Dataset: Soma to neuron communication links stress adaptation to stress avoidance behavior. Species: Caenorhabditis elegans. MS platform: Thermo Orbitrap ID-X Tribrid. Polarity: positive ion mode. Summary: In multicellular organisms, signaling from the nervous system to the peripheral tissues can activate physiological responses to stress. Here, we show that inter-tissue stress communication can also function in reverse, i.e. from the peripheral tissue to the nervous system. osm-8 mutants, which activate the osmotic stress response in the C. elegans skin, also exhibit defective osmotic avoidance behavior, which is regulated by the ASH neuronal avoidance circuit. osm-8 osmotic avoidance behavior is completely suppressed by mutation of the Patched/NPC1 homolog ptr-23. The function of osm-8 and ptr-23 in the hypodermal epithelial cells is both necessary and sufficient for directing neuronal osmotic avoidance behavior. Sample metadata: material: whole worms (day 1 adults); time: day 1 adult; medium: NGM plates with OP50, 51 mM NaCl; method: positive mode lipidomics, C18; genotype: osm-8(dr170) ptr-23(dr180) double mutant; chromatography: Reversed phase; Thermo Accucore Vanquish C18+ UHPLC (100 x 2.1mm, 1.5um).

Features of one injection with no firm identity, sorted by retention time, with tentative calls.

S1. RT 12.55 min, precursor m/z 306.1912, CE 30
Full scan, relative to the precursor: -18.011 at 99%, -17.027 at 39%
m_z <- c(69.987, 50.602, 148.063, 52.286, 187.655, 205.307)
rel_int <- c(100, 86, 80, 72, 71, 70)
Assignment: Tentative composition C14H28NO6+. Another ion of the same compound would help confirm this. Some main peaks are unassigned, so the spectrum may be mixed.

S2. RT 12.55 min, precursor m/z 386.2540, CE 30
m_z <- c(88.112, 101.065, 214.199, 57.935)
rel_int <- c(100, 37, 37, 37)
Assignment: Tentative composition C20H36NO6+. This scan alone may not settle the call. Some main peaks are unassigned, so the spectrum may be mixed. The spectrum may be mixed.

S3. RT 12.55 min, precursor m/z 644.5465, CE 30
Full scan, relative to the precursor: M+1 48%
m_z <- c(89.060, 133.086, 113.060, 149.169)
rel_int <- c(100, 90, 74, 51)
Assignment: Ion C37H74NO7+, likely [M+NH4]+ of C37H70O7; structure open. This scan alone may not settle the call.
Fragment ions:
  113.060 = C6H9O2+

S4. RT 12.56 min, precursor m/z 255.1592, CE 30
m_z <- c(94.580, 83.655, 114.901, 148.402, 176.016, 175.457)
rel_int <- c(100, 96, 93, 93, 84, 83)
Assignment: Tentative composition C14H23O4+. This scan alone may not settle the call. Some main peaks are unassigned, so the spectrum may be mixed. The spectrum may be mixed.

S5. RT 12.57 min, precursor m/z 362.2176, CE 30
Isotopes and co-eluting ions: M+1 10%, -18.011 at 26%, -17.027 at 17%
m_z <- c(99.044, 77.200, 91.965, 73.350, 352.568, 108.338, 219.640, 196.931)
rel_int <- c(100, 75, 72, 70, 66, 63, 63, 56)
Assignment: Tentative composition C17H32NO7+. This scan alone may not settle the call. Some main peaks are unassigned, so the spectrum may be mixed.

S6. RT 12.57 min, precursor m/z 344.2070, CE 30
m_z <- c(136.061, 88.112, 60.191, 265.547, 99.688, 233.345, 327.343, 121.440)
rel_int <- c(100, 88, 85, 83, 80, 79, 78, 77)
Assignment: Tentative composition C17H30NO6+. Another ion of the same compound would help confirm this. Some main peaks are unassigned, so the spectrum may be mixed. The spectrum may be mixed.

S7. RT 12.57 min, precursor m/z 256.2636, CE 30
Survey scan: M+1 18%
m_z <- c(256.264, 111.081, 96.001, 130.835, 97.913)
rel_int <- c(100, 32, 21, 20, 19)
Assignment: Tentative composition C16H34NO+.

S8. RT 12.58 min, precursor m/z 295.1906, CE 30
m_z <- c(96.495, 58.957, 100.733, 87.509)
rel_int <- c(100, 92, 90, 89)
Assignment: Tentative composition C17H27O4+. This scan alone may not settle the call. Some main peaks are unassigned, so the spectrum may be mixed. The spectrum may be mixed.

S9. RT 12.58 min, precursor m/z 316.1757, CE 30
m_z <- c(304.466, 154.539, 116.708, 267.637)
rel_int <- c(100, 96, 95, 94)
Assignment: Tentative composition C15H26NO6+. This scan alone may not settle the call. Some main peaks are unassigned, so the spectrum may be mixed. The spectrum may be mixed.

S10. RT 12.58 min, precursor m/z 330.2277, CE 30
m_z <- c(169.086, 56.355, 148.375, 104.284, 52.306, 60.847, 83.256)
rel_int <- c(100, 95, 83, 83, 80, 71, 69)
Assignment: Tentative composition C17H32NO5+. This scan alone may not settle the call. Some main peaks are unassigned, so the spectrum may be mixed. The spectrum may be mixed.

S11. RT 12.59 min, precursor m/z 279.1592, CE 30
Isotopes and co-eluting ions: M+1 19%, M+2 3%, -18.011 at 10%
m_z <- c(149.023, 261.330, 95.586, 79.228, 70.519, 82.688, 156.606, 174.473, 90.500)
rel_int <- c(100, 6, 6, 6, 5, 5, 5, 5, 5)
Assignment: Ion C16H23O4+, likely [M+H]+ of C16H22O4; structure open. This scan alone may not settle the call.
Fragment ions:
  149.023 = C8H5O3+ loss of C8H18O
Structure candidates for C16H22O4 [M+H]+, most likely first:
  Dibutyl phthalate, CCCCOC(=O)c1ccccc1C(=O)OCCCC 0.23
  Diisobutyl phthalate, CC(C)COC(=O)c1ccccc1C(=O)OCC(C)C 0.03
  Octyl hydrogen phthalate, CCCCCCCCOC(=O)c1ccccc1C(=O)O 0.03
  other 0.71

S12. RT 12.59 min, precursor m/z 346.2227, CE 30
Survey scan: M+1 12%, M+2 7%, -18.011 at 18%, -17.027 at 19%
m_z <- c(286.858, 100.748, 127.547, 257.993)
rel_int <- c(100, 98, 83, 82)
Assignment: Tentative composition C17H32NO6+. This scan alone may not settle the call. Some main peaks are unassigned, so the spectrum may be mixed.

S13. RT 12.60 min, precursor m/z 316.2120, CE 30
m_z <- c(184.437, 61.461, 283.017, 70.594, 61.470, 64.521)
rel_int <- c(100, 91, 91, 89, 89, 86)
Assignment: Tentative composition C16H30NO5+. This scan alone may not settle the call. Some main peaks are unassigned, so the spectrum may be mixed. The spectrum may be mixed.

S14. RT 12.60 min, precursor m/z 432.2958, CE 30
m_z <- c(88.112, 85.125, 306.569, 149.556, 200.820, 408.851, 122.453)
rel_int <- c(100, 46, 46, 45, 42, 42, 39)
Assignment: Tentative composition C22H42NO7+. This scan alone may not settle the call. Some main peaks are unassigned, so the spectrum may be mixed. The spectrum may be mixed.

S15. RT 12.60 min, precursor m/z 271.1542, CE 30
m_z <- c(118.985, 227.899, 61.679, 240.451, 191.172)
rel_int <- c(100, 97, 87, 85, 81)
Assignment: Tentative composition C14H23O5+. Another ion of the same compound would help confirm this. Some main peaks are unassigned, so the spectrum may be mixed. The spectrum may be mixed.

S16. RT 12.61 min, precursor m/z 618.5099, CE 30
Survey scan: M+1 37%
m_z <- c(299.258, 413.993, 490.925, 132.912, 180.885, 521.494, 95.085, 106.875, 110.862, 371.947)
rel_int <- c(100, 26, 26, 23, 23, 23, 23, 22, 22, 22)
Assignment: Composition C38H68NO5+; not identified further. This scan alone may not settle the call. Some main peaks are unassigned, so the spectrum may be mixed.

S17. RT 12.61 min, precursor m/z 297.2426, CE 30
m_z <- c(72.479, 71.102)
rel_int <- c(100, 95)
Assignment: Tentative composition C18H33O3+. This scan alone may not settle the call. Some main peaks are unassigned, so the spectrum may be mixed. The spectrum may be mixed.

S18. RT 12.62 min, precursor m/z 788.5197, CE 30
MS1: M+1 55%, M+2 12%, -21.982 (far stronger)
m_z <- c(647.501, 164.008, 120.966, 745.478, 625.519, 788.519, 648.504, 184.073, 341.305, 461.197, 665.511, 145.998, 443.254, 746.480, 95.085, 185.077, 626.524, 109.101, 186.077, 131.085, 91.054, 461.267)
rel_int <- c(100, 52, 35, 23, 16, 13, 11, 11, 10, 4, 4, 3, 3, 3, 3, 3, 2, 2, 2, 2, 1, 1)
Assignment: Tentative composition C43H76NNaO8P+. Class: Glycerophospholipids.
Fragment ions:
  164.008 = C2H8NNaO4P+
  341.305 = C21H41O3+
  625.519 = C41H69O4+ loss of C2H7NNaO4P
  745.478 = C41H71NaO8P+ loss of C2H5N
  788.519 = C43H76NNaO8P+ precursor

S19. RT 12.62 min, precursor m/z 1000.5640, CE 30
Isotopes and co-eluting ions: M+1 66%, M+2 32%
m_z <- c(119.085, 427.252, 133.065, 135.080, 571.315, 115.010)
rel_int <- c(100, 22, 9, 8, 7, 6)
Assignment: By mass alone: 135.080 C9H11O+, 119.085 C9H11+. Formula: undetermined. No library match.

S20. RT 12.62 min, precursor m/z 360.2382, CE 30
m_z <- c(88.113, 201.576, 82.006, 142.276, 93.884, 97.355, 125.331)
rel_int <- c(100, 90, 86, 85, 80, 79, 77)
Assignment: Tentative composition C18H34NO6+. Another ion of the same compound would help confirm this. Some main peaks are unassigned, so the spectrum may be mixed. The spectrum may be mixed.

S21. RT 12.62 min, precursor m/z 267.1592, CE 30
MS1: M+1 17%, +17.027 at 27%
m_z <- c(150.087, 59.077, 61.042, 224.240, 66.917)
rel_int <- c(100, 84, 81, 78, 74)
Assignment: Tentative composition C15H23O4+. This scan alone may not settle the call. Some main peaks are unassigned, so the spectrum may be mixed.

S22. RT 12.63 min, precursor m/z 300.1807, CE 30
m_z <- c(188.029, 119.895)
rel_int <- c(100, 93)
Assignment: Tentative composition C15H26NO5+. Another ion of the same compound would help confirm this. Some main peaks are unassigned, so the spectrum may be mixed. The spectrum may be mixed.
